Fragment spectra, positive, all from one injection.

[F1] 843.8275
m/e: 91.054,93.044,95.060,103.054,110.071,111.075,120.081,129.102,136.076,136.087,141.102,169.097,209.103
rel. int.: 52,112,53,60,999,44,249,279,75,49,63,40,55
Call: Low-mass fragments fit 141.102 C7H13N2O+, 136.076 C8H10NO+, 129.102 C6H13N2O+, 120.081 C8H10N+, 110.071 C5H8N3+, 103.054 C8H7+, 95.060 C5H7N2+, 93.044 C5H5N2+, 91.054 C7H7+. Commonly read as 120.081 (phenylalanine immonium), 110.071 (histidine immonium), though other structures fit. The spectrum may be mixed. It comes off at 1006 s. CE 50.

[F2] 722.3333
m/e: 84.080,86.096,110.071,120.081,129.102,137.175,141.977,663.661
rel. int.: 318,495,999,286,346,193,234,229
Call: Low-mass fragments fit 129.102 C6H13N2O+, 120.081 C8H10N+, 110.071 C5H8N3+, 86.096 C5H12N+, 84.080 C5H10N+. Commonly read as 120.081 (phenylalanine immonium), 110.071 (histidine immonium), 86.096 (leucine or isoleucine immonium), though other structures fit. The spectrum may be mixed. It comes off at 1002 s. CE 50.

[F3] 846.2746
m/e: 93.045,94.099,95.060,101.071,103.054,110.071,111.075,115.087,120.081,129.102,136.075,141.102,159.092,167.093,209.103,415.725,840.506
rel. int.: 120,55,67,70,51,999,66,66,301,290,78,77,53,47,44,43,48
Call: Low-mass fragments fit 159.092 C10H11N2+, 141.102 C7H13N2O+, 136.075 C8H10NO+, 129.102 C6H13N2O+, 120.081 C8H10N+, 115.087 C5H11N2O+, 110.071 C5H8N3+, 103.054 C8H7+, 101.071 C4H9N2O+, 95.060 C5H7N2+, 93.045 C5H5N2+. Commonly read as 120.081 (phenylalanine immonium), 110.071 (histidine immonium), though other structures fit. The spectrum may be mixed. It comes off at 1007 s. CE 50.

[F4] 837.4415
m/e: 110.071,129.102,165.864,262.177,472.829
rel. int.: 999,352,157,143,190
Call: Low-mass fragments fit 129.102 C6H13N2O+, 110.071 C5H8N3+. Commonly read as 110.071 (histidine immonium), though other structures fit. The spectrum may be mixed. It comes off at 999 s. CE 50.

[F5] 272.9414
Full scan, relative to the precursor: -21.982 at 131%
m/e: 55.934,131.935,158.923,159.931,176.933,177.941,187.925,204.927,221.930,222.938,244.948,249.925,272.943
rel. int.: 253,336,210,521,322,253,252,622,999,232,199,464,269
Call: Reads as inorganic or metal-containing ion. It comes off at 1004 s. CE 50.

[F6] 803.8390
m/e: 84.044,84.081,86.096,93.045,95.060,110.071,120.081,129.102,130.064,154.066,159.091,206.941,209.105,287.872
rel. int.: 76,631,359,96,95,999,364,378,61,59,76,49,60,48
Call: Low-mass fragments fit 159.091 C10H11N2+, 129.102 C6H13N2O+, 120.081 C8H10N+, 110.071 C5H8N3+, 95.060 C5H7N2+, 93.045 C5H5N2+, 86.096 C5H12N+, 84.081 C5H10N+, 84.044 C4H6NO+. Commonly read as 120.081 (phenylalanine immonium), 110.071 (histidine immonium), 86.096 (leucine or isoleucine immonium), though other structures fit. The spectrum may be mixed. It comes off at 1000 s. CE 50.

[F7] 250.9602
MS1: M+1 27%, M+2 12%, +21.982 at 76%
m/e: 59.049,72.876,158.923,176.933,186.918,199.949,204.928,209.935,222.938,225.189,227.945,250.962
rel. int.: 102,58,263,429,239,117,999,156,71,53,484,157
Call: Reads as inorganic or metal-containing ion. It comes off at 1004 s. CE 50.

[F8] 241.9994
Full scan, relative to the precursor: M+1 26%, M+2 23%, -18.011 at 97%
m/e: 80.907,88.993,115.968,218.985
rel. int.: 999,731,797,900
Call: Reads as inorganic or metal-containing ion. It comes off at 1004 s. CE 50.

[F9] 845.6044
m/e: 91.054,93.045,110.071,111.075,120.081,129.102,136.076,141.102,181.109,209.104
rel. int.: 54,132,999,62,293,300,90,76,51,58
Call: Low-mass fragments fit 141.102 C7H13N2O+, 136.076 C8H10NO+, 129.102 C6H13N2O+, 120.081 C8H10N+, 110.071 C5H8N3+, 93.045 C5H5N2+, 91.054 C7H7+. Commonly read as 120.081 (phenylalanine immonium), 110.071 (histidine immonium), though other structures fit. The spectrum may be mixed. It comes off at 1009 s. CE 50.

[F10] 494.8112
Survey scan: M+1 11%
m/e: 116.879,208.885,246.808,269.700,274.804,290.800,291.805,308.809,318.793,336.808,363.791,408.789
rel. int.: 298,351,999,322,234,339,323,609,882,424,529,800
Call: Reads as inorganic or metal-containing ion. It comes off at 1004 s. CE 50.

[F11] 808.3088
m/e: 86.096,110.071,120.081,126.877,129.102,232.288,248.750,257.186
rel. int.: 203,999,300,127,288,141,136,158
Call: Low-mass fragments fit 129.102 C6H13N2O+, 120.081 C8H10N+, 110.071 C5H8N3+, 86.096 C5H12N+. Commonly read as 120.081 (phenylalanine immonium), 110.071 (histidine immonium), 86.096 (leucine or isoleucine immonium), though other structures fit. It comes off at 1008 s. CE 50.

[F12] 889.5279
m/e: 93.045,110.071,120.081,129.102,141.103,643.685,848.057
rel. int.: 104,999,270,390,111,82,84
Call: Low-mass fragments fit 129.102 C6H13N2O+, 120.081 C8H10N+, 110.071 C5H8N3+, 93.045 C5H5N2+. Commonly read as 120.081 (phenylalanine immonium), 110.071 (histidine immonium), though other structures fit. The spectrum may be mixed. It comes off at 1012 s. CE 50.

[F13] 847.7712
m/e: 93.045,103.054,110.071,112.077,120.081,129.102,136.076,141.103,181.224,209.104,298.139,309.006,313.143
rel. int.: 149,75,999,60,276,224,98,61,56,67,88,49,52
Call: Low-mass fragments fit 136.076 C8H10NO+, 129.102 C6H13N2O+, 120.081 C8H10N+, 110.071 C5H8N3+, 103.054 C8H7+, 93.045 C5H5N2+. Commonly read as 120.081 (phenylalanine immonium), 110.071 (histidine immonium), though other structures fit. The spectrum may be mixed. It comes off at 1012 s. CE 50.

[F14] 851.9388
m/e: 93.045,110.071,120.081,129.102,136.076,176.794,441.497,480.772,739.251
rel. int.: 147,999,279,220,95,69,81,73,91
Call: Low-mass fragments fit 136.076 C8H10NO+, 129.102 C6H13N2O+, 120.081 C8H10N+, 110.071 C5H8N3+, 93.045 C5H5N2+. Commonly read as 120.081 (phenylalanine immonium), 110.071 (histidine immonium), though other structures fit. The spectrum may be mixed. It comes off at 1012 s. CE 50.

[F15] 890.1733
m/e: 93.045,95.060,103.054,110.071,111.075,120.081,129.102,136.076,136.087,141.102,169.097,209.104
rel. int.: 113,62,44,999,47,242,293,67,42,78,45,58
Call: Low-mass fragments fit 141.102 C7H13N2O+, 136.076 C8H10NO+, 129.102 C6H13N2O+, 120.081 C8H10N+, 110.071 C5H8N3+, 95.060 C5H7N2+, 93.045 C5H5N2+. Commonly read as 120.081 (phenylalanine immonium), 110.071 (histidine immonium), though other structures fit. The spectrum may be mixed. It comes off at 998 s. CE 50.

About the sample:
Source: Homo sapiens (uninfected)
MS platform: Thermo Orbitrap Exploris 240
Material: red blood cells
Dose: 41 µM
Health: uninfected
Time: 8 h
Sample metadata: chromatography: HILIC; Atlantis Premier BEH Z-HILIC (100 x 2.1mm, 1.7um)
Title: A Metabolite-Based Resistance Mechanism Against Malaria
